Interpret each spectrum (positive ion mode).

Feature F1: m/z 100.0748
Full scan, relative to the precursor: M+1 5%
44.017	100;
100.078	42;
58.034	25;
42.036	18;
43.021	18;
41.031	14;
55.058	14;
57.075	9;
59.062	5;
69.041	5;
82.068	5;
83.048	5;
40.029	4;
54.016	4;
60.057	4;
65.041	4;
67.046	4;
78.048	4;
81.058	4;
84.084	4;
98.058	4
Ion formula probably C5H10NO+. Possibly formed in the source. Much of the strong signal is not assigned to this ion. Elutes at 5.7 min.

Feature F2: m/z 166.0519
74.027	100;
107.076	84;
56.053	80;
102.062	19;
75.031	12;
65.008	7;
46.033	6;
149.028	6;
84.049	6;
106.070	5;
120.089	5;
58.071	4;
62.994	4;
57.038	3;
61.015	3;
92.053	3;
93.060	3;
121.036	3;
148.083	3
Composition C5H12NO3S+; not identified further. Much of the strong signal is not assigned to this ion. Elutes at 5.8 min.

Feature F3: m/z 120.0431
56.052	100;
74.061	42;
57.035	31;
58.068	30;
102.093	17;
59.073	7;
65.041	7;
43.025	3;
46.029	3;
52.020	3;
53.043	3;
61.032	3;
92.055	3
Ion formula probably C7H6NO+. Possibly formed in the source. Much of the strong signal is not assigned to this ion. Elutes at 5.7 min.

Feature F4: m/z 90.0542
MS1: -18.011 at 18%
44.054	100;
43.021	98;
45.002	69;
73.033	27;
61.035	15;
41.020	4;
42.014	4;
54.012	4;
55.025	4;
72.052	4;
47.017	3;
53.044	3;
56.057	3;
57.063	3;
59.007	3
Composition C3H8NO2+; not identified further. Much of the strong signal is not assigned to this ion. Elutes at 5.8 min.

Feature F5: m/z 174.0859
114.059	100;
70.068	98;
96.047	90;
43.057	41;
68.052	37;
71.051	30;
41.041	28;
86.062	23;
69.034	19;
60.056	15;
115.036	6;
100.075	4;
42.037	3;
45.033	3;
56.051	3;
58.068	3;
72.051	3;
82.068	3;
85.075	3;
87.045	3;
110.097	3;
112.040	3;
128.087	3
Unknown. Elutes at 5.7 min.

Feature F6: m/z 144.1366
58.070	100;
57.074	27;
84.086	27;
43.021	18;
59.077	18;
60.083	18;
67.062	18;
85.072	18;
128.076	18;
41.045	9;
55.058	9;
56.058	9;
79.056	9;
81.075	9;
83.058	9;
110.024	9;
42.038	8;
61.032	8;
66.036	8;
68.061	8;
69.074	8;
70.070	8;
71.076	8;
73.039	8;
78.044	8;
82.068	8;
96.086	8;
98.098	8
Composition C8H18NO+; not identified further. Possibly formed in the source. Much of the strong signal is not assigned to this ion. Elutes at 5.8 min.

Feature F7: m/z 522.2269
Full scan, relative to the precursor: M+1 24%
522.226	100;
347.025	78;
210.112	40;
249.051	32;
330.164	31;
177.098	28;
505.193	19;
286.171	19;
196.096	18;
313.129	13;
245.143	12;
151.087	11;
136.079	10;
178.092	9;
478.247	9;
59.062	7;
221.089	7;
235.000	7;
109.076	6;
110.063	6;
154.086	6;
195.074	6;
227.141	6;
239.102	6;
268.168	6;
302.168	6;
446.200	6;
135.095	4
Precursor loses CO2 to 478.247. Low-mass fragments fit 59.062 C2H7N2+. Elutes at 5.8 min.

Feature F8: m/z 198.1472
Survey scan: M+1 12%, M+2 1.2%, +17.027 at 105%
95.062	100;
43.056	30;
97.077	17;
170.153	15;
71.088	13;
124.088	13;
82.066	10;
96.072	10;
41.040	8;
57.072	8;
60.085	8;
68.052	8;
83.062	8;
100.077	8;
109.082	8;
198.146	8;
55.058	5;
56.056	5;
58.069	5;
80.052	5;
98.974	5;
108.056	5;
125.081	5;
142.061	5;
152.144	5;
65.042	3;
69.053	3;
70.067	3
Ion formula probably C11H20NO2+. This ion alone may not settle the call. Much of the strong signal is not assigned to this ion. Elutes at 5.8 min.

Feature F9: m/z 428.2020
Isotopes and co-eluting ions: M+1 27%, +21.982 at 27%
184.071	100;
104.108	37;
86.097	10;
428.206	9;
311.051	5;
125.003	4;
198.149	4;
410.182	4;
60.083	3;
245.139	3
Ion formula probably C17H35NO9P+. A better scan would help confirm this. Elutes at 5.7 min.

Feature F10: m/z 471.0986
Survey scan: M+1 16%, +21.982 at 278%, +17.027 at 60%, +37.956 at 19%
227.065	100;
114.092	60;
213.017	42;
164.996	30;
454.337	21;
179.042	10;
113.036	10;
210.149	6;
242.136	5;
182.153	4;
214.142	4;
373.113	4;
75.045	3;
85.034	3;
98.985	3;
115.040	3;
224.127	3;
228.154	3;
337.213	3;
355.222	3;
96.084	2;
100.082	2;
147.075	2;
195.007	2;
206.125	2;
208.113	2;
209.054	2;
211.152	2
Formula candidates: C14H25N4O10P2+, score 0.17. Elutes at 5.8 min.

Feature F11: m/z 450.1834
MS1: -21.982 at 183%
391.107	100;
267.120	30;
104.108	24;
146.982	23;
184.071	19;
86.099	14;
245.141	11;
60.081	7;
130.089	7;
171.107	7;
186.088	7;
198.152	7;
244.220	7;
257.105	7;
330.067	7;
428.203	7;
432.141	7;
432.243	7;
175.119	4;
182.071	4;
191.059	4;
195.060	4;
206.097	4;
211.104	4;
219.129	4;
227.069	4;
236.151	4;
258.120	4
Ion formula probably C17H34NNaO9P+. This ion alone may not settle the call. Elutes at 5.8 min.
Assigned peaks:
60.081: C3H10N+
86.099: C5H12N+
104.108: C5H14NO+
146.982: C2H5NaO4P+
198.152: C11H20NO2+
245.141: C12H21O5+
257.105: C12H17O6+
267.120: C12H20NaO5+

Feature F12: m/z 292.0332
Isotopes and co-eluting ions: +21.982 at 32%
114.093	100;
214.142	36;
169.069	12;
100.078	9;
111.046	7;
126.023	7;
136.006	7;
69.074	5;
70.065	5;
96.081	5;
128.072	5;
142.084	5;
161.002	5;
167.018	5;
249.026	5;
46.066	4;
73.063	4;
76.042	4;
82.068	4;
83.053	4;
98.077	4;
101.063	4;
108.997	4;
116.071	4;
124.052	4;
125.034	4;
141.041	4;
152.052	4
Low-mass fragments fit 70.065 C4H8N+. Elutes at 5.7 min.

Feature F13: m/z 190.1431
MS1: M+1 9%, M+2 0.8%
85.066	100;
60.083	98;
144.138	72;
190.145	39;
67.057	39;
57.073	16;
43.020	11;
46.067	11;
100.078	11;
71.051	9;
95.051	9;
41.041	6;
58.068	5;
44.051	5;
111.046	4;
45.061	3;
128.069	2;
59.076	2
Likely formula C9H19NO3 ([M+H]+, ion C9H20NO3+). Elutes at 5.7 min.
Assigned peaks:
44.051: C2H6N+
46.067: C2H8N+
71.051: C4H7O+
85.066: C5H9O+
95.051: C6H7O+ loss of C3H13NO2
144.138: C8H18NO+ loss of CH2O2
190.145: precursor
Candidates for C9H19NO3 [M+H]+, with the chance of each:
23% 2-hydroxy-6-(trimethylazaniumyl)hexanoate, C[N+](C)(C)CCCCC(O)C(=O)[O-]
77% something else

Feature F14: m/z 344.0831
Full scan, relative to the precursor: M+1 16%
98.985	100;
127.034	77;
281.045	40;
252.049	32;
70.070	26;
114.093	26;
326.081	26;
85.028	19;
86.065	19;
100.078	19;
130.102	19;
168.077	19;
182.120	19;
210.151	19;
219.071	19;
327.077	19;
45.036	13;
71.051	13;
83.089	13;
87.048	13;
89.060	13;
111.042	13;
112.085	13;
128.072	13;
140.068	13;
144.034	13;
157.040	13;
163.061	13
Low-mass fragments fit 114.093 C6H12NO+, 89.060 C4H9O2+, 71.051 C4H7O+. Elutes at 5.7 min.

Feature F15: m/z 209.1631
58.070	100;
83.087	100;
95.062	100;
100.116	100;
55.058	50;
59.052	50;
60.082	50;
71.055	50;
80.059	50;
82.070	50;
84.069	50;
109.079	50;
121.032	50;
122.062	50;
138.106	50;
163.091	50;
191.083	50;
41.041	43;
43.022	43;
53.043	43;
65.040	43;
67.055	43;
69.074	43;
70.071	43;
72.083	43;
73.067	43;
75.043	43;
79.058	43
Ion formula probably C12H21N2O+. The call may need more than this one scan. Much of the strong signal is not assigned to this ion. Elutes at 5.8 min.

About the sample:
Organism or sample type: Haliotis discus hannai
Acquired on: ABI Sciex 5600 TripleTOF
Treatment: 31 °C acute heat for 3 hours
Material: hepatopancreas
Acclimation: 30 °C for 62 days
Method: positive ion mode, HILIC
Sample metadata: heat exposure: group H exposure to 31°C for 3hours; chromatography: HILIC; Acquity UPLC BEH Amide (100 x 2.1mm, 1.7µm)
Study: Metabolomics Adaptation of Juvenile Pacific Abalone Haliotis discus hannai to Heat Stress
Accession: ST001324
